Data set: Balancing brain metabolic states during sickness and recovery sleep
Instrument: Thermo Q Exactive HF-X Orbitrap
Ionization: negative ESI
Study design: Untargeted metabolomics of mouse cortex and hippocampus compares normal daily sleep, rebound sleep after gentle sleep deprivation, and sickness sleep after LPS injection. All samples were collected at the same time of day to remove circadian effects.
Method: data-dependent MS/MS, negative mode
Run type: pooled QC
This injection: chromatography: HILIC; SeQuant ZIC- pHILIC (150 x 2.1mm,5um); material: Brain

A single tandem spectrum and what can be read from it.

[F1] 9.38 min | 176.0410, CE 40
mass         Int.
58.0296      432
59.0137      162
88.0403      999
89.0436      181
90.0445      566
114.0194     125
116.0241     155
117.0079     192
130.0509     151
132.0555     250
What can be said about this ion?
No confident match or formula. The spectrum may be mixed.
